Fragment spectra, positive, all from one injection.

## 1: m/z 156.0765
110.0092:9 110.0711:100[C5H8N3+] 110.1073:3 110.1249:3 156.0767:23[precursor]
What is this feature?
[M+H]+ of C6H9N3O2; best candidate, uncertain: histidine, NC(Cc1c[nH]cn1)C(=O)O. RT = 26 s.
Chance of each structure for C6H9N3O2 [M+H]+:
- histidine, NC(Cc1c[nH]cn1)C(=O)O (56%)
- 3-(1-Pyrazolyl)-alanine, NC(Cn1cccn1)C(=O)O (6%)
- Cc1ncc(N)n1CC(=O)O (in silico) (3%)
- not listed (35%)

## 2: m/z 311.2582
41.0380:12[C3H5+] 42.9918:14 43.0535:37[C3H7+] 55.0539:100[C4H7+] 56.9638:6 57.0343:18[C3H5O+] 59.0488:18[C3H7O+] 67.0536:37[C5H7+] 69.0692:14[C5H9+] 79.0533:39[C6H7+] 81.0694:29[C6H9+] 83.0861:34[C6H11+] 93.0724:6 105.0695:16[C8H9+] 107.0848:9[C8H11+] 109.0634:5 117.0703:11[C9H9+] 133.1009:16[C10H13+]
What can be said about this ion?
Ion C19H35O3+, likely [M+H]+ of C19H34O3; structure open. RT = 287 s.
Chance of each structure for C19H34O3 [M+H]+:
- S-Methoprene, COC(C)(C)CCCC(C)CC=CC(C)=CC(=O)OC(C)C (48%)
- not listed (52%)

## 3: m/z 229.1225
145.0982:4 155.0865:4 156.0913:13 168.0945:4 173.1330:3 183.1165:100[C14H15+] 183.1686:4 184.1180:4 229.1222:28[precursor]
What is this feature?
Ion C15H17O2+, likely [M+H]+ of C15H16O2; structure open. RT = 232 s

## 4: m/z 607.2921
87.0445:4[C4H7O2+] 161.1319:4[C12H17+] 199.1481:4[C15H19+] 207.0326:5 257.1458:4 417.2108:5[C21H29N4O5+] 431.1875:7 445.2392:5 459.2153:4 460.2204:11[C27H30N3O4+] 461.2345:9 473.2298:6 488.2471:4 505.2192:4 547.2694:100[C34H35N4O3+] 575.2618:7[C35H35N4O4+] 579.2941:5[C35H39N4O4+] 607.2903:78[precursor]
Identity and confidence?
Ion formula probably C36H39N4O5+. Class: Tetrapyrroles and derivatives. RT = 350 s

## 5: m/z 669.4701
73.0471:8 93.0704:4[C7H9+] 95.0843:6 133.0982:2 135.1176:4 137.1354:2 194.0383:5 207.0334:2 208.0331:4 281.0496:2 317.2051:2 326.9671:6 333.2032:46[C18H30NaO4+] 335.2200:6 341.0196:3 389.2322:17[C23H33O5+] 391.2426:7 669.4688:100[precursor]
Best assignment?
Ion formula probably C39H66NaO7+. RT = 356 s

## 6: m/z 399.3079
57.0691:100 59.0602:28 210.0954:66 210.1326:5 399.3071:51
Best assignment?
Low-mass fragments fit 59.0602 C2H7N2+, 57.0691 C4H9+. RT = 504 s

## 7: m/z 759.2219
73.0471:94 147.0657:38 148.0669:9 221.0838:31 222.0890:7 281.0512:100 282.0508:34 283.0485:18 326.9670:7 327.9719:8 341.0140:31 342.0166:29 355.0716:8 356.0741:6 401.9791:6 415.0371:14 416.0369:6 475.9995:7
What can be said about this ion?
Likely siloxane background ion. RT = 443 s

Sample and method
Organism or sample type: Thapsia garganica
Preparation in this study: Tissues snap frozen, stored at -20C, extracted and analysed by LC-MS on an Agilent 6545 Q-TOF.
Study: Thapsia Chemical Defense
